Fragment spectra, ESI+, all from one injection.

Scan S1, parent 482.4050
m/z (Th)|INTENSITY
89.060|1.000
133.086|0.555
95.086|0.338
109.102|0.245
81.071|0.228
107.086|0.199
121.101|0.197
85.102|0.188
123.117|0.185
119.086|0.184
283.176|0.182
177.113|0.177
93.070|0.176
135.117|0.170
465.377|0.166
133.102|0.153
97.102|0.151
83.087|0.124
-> Likely formula C25H52O7 ([M+NH4]+, ion C25H56NO7+). Likely class: Organooxygen compounds. This scan alone may not settle the call. RT = 666 s.
Candidates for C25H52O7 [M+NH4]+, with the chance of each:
  CCCCCCCCCCCCCOCCOCCOCCOCCOCCOCCO 30%
  CC(C)CCCCCCCCCCOCCOCCOCCOCCOCCOCCO 8%
  something else 62%
Peak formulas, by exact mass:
  81.071 C6H9+
  83.087 C6H11+
  85.102 C6H13+
  93.070 C7H9+
  95.086 C7H11+
  97.102 C7H13+
  107.086 C8H11+
  109.102 C8H13+
  119.086 C9H11+
  123.117 C9H15+
  135.117 C10H15+
  283.176 C12H27O7+

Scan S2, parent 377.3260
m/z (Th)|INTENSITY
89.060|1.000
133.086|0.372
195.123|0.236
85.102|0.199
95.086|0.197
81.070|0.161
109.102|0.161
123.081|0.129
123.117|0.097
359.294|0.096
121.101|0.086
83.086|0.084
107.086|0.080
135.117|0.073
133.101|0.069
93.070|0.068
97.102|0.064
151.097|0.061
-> [M+H]+ of C21H44O5; a weak lead is 2-[2-[2-(2-tridecoxyethoxy)ethoxy]ethoxy]ethanol, CCCCCCCCCCCCCOCCOCCOCCOCCO or something close to it. RT = 666 s.
Candidates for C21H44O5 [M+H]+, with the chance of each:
  2-[2-[2-(2-tridecoxyethoxy)ethoxy]ethoxy]ethanol, CCCCCCCCCCCCCOCCOCCOCCOCCO 58%
  something else 42%
Peak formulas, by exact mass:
  81.070 C6H9+
  83.086 C6H11+
  85.102 C6H13+
  93.070 C7H9+
  95.086 C7H11+
  97.102 C7H13+
  107.086 C8H11+
  109.102 C8H13+
  123.117 C9H15+
  135.117 C10H15+
  151.097 C6H15O4+
  195.123 C8H19O5+

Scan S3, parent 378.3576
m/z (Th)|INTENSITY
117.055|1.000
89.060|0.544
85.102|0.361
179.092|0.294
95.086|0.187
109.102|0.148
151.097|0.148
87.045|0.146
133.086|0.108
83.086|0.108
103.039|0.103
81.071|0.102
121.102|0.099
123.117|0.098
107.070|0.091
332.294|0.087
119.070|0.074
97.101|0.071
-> Likely formula C21H44O4 ([M+NH4]+, ion C21H48NO4+). This scan alone may not settle the call. RT = 667 s.
Peak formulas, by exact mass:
  81.071 C6H9+
  83.086 C6H11+
  85.102 C6H13+
  87.045 C4H7O2+
  95.086 C7H11+
  97.101 C7H13+
  103.039 C4H7O3+
  107.070 C4H11O3+
  109.102 C8H13+
  117.055 C5H9O3+
  119.070 C5H11O3+
  123.117 C9H15+
  151.097 C6H15O4+

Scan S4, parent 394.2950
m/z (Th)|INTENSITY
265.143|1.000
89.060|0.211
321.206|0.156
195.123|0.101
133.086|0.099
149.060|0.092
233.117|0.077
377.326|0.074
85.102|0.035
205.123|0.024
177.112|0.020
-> Best ion formula, uncertain: C23H40NO4+. RT = 668 s.
Peak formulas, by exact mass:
  149.060 C9H9O2+
  265.143 C15H21O4+
  321.206 C19H29O4+ loss of C4H11N

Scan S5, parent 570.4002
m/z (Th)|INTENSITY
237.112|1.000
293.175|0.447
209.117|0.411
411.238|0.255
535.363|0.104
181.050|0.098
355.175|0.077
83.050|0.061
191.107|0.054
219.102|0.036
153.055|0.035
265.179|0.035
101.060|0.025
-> Likely formula C31H52O8 ([M+NH4]+, ion C31H56NO8+). RT = 670 s.
Peak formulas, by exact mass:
  83.050 C5H7O+
  181.050 C9H9O4+
  191.107 C12H15O2+
  209.117 C12H17O3+
  237.112 C13H17O4+
  293.175 C17H25O4+
  411.238 C22H35O7+
  535.363 C31H51O7+ loss of H2O + NH3

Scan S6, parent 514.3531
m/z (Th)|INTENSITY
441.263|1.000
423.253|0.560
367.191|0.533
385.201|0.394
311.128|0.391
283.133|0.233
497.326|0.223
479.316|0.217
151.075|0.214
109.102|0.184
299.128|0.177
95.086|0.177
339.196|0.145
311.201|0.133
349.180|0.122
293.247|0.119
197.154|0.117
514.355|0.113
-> Best ion formula, uncertain: C31H48NO5+. RT = 672 s.
Peak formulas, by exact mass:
  95.086 C7H11+
  109.102 C8H13+
  151.075 C9H11O2+
  197.154 C12H21O2+
  283.133 C18H19O3+
  293.247 C19H33O2+
  299.128 C18H19O4+
  311.201 C21H27O2+
  339.196 C22H27O3+
  385.201 C23H29O5+
  441.263 C27H37O5+ loss of C4H11N
  479.316 C31H43O4+ loss of H2O + NH3
  497.326 C31H45O5+ loss of NH3
  514.355 precursor

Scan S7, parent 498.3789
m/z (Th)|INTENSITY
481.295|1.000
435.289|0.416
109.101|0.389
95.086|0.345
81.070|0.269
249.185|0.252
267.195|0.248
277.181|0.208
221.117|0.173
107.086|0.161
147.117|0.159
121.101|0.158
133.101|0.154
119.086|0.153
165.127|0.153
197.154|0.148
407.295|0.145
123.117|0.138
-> Likely formula C28H48O6 ([M+NH4]+, ion C28H52NO6+). This scan alone may not settle the call. RT = 672 s.
Peak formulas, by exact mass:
  81.070 C6H9+
  95.086 C7H11+
  107.086 C8H11+
  109.101 C8H13+
  119.086 C9H11+
  123.117 C9H15+
  147.117 C11H15+
  165.127 C11H17O+
  197.154 C12H21O2+
  221.117 C13H17O3+
  249.185 C16H25O2+
  267.195 C16H27O3+

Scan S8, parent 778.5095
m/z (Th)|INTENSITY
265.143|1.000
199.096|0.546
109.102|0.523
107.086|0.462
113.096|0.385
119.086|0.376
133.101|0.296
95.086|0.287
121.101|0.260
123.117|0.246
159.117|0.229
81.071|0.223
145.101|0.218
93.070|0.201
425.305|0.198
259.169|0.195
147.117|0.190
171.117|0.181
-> Likely formula C43H68O11 ([M+NH4]+, ion C43H72NO11+). RT = 673 s.
Peak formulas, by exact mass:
  81.071 C6H9+
  93.070 C7H9+
  95.086 C7H11+
  107.086 C8H11+
  109.102 C8H13+
  113.096 C7H13O+
  119.086 C9H11+
  123.117 C9H15+
  145.101 C11H13+
  147.117 C11H15+
  159.117 C12H15+
  171.117 C13H15+
  199.096 C10H15O4+
  259.169 C17H23O2+
  265.143 C15H21O4+
  425.305 C28H41O3+

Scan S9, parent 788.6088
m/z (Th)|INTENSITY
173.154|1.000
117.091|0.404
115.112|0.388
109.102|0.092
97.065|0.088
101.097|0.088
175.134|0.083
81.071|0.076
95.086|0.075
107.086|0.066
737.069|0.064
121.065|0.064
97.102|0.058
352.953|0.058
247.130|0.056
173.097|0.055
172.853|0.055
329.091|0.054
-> Likely formula C40H82O13 ([M+NH4]+, ion C40H86NO13+). Likely class: Organooxygen compounds. RT = 674 s.
Candidates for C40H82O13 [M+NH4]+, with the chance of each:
  CCCCOCC(C)OCC(C)OCC(C)OCC(C)OCC(C)OCC(C)OCC(C)OCC(C)OCC(C)OCC(C)OCC(C)OCC(C)O 49%
  CCCCOC(C)COC(C)COC(C)COC(C)COC(C)COC(C)COC(C)COC(C)COC(C)COC(C)COC(C)COC(C)CO 15%
  something else 36%
Peak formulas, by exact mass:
  81.071 C6H9+
  95.086 C7H11+
  97.065 C6H9O+
  97.102 C7H13+
  101.097 C6H13O+
  107.086 C8H11+
  109.102 C8H13+
  115.112 C7H15O+
  117.091 C6H13O2+
  121.065 C8H9O+
  173.097 C12H13O+
  173.154 C10H21O2+
  175.134 C9H19O3+

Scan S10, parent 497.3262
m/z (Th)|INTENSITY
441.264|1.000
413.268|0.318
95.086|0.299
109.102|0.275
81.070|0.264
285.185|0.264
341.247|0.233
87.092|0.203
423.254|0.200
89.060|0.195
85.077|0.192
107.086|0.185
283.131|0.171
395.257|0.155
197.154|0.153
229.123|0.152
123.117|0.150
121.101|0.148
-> Best ion formula, uncertain: C31H45O5+. This scan alone may not settle the call. RT = 676 s.
Peak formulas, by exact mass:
  81.070 C6H9+
  95.086 C7H11+
  107.086 C8H11+
  109.102 C8H13+
  123.117 C9H15+
  197.154 C12H21O2+
  229.123 C15H17O2+
  285.185 C19H25O2+
  341.247 C23H33O2+
  423.254 C27H35O4+ loss of C4H10O
  441.264 C27H37O5+ loss of C4H8

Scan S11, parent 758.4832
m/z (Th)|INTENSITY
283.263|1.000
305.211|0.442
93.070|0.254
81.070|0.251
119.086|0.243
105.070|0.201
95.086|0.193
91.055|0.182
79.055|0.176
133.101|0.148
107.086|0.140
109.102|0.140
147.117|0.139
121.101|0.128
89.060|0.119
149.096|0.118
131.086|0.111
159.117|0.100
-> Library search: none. No formula scored well. Small ions: 159.117 C12H15+, 149.096 C10H13O+, 147.117 C11H15+, 131.086 C10H11+, 119.086 C9H11+, 109.102 C8H13+, 107.086 C8H11+, 105.070 C8H9+, 95.086 C7H11+, 93.070 C7H9+, 91.055 C7H7+, 89.060 C4H9O2+, 81.070 C6H9+, 79.055 C6H7+. Often a marker: 91.055 (benzyl or tropylium); isomers are possible. RT = 679 s

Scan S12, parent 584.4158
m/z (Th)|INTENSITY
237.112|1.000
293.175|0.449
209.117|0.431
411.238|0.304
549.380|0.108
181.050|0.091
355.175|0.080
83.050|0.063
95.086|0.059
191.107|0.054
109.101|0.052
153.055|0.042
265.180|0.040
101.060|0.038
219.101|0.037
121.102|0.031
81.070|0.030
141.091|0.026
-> Likely formula C32H54O8 ([M+NH4]+, ion C32H58NO8+). RT = 680 s.
Peak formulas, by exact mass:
  83.050 C5H7O+
  95.086 C7H11+
  109.101 C8H13+
  153.055 C8H9O3+
  181.050 C9H9O4+
  191.107 C12H15O2+
  209.117 C12H17O3+
  237.112 C13H17O4+
  265.180 C16H25O3+
  293.175 C17H25O4+
  411.238 C22H35O7+
  549.380 C32H53O7+ loss of H2O + NH3

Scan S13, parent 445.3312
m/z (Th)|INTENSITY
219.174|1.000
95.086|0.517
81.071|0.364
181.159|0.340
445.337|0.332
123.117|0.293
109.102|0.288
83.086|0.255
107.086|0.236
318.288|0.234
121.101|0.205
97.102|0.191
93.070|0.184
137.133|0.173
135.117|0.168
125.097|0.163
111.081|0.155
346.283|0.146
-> Best ion formula, uncertain: C28H45O4+. RT = 683 s.
Peak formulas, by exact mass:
  81.071 C6H9+
  83.086 C6H11+
  93.070 C7H9+
  95.086 C7H11+
  97.102 C7H13+
  107.086 C8H11+
  109.102 C8H13+
  111.081 C7H11O+
  123.117 C9H15+
  125.097 C8H13O+
  135.117 C10H15+
  137.133 C10H17+
  181.159 C12H21O+
  219.174 C15H23O+
  445.337 precursor

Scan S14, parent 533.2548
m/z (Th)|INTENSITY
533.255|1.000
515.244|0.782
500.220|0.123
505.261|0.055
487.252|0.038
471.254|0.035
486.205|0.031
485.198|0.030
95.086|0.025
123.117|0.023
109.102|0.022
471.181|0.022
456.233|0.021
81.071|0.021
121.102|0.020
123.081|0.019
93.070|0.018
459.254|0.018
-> Likely formula C33H32N4O3 ([M+H]+, ion C33H33N4O3+). RT = 684 s.
Peak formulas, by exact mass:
  471.254 C32H31N4+ loss of CH2O3
  505.261 C32H33N4O2+ loss of CO
  515.244 C33H31N4O2+ loss of H2O
  533.255 precursor

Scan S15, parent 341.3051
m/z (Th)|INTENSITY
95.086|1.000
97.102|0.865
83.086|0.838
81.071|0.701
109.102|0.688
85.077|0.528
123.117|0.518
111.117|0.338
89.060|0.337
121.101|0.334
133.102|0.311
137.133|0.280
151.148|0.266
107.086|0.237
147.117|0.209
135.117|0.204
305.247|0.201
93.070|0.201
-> Best ion formula, uncertain: C21H41O3+. This scan alone may not settle the call. RT = 685 s.
Peak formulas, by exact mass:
  81.071 C6H9+
  83.086 C6H11+
  93.070 C7H9+
  95.086 C7H11+
  97.102 C7H13+
  107.086 C8H11+
  109.102 C8H13+
  111.117 C8H15+
  123.117 C9H15+
  135.117 C10H15+
  137.133 C10H17+
  147.117 C11H15+
  151.148 C11H19+

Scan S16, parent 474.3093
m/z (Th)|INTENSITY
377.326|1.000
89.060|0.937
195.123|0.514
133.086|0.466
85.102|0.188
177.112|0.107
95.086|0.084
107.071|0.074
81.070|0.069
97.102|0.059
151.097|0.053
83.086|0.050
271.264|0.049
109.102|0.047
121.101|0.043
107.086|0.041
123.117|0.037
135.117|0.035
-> [M+NH4]+ of C21H44O8S; a weak lead is CCCCCCCCCCCCCOCCOCCOCCOCCOS(=O)(=O)O or something close to it. RT = 690 s.
Candidates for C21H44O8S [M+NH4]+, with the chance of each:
  CCCCCCCCCCCCCOCCOCCOCCOCCOS(=O)(=O)O 62%
  something else 38%
Peak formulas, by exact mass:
  81.070 C6H9+
  83.086 C6H11+
  85.102 C6H13+
  89.060 C4H9O2+
  95.086 C7H11+
  97.102 C7H13+
  107.071 C4H11O3+
  107.086 C8H11+
  109.102 C8H13+
  151.097 C6H15O4+
  177.112 C8H17O4+
  195.123 C8H19O5+
  271.264 C17H35O2+
  377.326 C21H45O5+ loss of H3NO3S

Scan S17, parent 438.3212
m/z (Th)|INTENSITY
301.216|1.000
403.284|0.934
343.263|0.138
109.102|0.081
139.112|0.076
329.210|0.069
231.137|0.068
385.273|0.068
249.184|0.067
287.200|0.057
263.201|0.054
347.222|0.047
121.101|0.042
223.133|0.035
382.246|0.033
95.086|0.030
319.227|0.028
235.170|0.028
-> Best ion formula, uncertain: C25H44NO5+. RT = 691 s.
Peak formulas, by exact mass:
  109.102 C8H13+
  139.112 C9H15O+
  263.201 C17H27O2+
  343.263 C23H35O2+ loss of C2H9NO3
  403.284 C25H39O4+ loss of H2O + NH3

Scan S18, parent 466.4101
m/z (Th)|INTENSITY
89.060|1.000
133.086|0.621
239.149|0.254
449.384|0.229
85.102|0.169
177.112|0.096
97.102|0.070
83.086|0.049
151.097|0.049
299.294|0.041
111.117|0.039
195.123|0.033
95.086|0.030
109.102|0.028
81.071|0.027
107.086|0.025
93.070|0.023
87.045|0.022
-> [M+NH4]+ of C25H52O6; a weak lead is CCCCCCCCCCCCCCCOCCOCCOCCOCCOCCO or something close to it. Likely class: Organooxygen compounds. RT = 694 s.
Candidates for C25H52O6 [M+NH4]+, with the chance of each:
  CCCCCCCCCCCCCCCOCCOCCOCCOCCOCCO 53%
  something else 47%
Peak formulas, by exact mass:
  83.086 C6H11+
  85.102 C6H13+
  97.102 C7H13+
  151.097 C6H15O4+
  239.149 C10H23O6+
  449.384 C25H53O6+ loss of NH3

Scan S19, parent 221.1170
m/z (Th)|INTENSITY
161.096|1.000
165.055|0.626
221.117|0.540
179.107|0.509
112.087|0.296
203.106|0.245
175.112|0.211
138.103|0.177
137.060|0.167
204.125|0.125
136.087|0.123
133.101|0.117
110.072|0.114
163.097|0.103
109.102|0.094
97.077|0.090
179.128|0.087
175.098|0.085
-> Likely formula C13H16O3 ([M+H]+, ion C13H17O3+). RT = 711 s.
Candidates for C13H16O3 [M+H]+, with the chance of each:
  CC(=O)C=CC12OC1(C)C=CC(=O)C2(C)C 14%
  7-tert-butyl-1-oxaspiro[4.5]deca-6,9-diene-2,8-dione, CC(C)(C)C1=CC2(C=CC1=O)CCC(=O)O2 5%
  something else 81%
Peak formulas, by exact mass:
  109.102 C8H13+
  137.060 C8H9O2+ loss of C5H8O
  161.096 C11H13O+ loss of C2H4O2
  165.055 C9H9O3+ loss of C4H8
  175.112 C12H15O+ loss of CH2O2
  179.107 C11H15O2+ loss of C2H2O
  203.106 C13H15O2+ loss of H2O
  221.117 precursor

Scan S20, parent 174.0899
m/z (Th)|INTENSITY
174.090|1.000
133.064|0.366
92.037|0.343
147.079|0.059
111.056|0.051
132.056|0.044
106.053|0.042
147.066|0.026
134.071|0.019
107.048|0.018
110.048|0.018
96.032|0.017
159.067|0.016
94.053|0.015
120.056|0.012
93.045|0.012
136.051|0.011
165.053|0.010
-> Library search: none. No formula scored well. Neutral losses: HCN to 147.079. Small ions: 147.066 C7H7N4+, 134.071 C7H8N3+, 132.056 C7H6N3+. RT = 773 s

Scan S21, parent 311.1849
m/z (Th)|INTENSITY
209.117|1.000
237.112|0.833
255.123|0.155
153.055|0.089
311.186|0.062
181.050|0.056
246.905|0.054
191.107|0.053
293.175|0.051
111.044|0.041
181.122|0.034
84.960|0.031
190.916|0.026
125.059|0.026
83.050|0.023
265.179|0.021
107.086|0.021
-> Likely formula C17H26O5 ([M+H]+, ion C17H27O5+). RT = 807 s.
Peak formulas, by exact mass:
  111.044 C6H7O2+
  153.055 C8H9O3+
  181.050 C9H9O4+
  191.107 C12H15O2+
  209.117 C12H17O3+
  237.112 C13H17O4+ loss of C4H10O
  255.123 C13H19O5+ loss of C4H8
  293.175 C17H25O4+ loss of H2O
  311.186 precursor

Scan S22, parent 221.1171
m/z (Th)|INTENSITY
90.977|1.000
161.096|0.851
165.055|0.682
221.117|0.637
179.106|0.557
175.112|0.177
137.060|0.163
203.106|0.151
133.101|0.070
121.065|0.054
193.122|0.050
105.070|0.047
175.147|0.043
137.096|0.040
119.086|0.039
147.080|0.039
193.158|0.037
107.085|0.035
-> Composition C13H17O3+; not identified further. RT = 813 s.
Peak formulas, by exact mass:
  105.070 C8H9+
  121.065 C8H9O+
  137.060 C8H9O2+ loss of C5H8O
  161.096 C11H13O+ loss of C2H4O2
  165.055 C9H9O3+ loss of C4H8
  175.112 C12H15O+ loss of CH2O2
  179.106 C11H15O2+ loss of C2H2O
  193.122 C12H17O2+ loss of CO
  221.117 precursor

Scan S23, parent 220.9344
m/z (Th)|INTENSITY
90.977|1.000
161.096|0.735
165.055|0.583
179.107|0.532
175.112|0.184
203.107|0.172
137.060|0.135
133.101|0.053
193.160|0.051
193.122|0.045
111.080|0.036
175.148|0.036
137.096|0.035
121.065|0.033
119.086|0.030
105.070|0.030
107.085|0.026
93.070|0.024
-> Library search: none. No formula scored well. RT = 821 s

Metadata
Source given for the study: environmental samples
Mass spectrometer: Q Exactive
Sample: time: 20 h; dose: 10 ng; material: seawater extracted on PPL resin; storage ph: 7; setting: coastal seawater pier; treatment: xenobiotic mix spike
Project: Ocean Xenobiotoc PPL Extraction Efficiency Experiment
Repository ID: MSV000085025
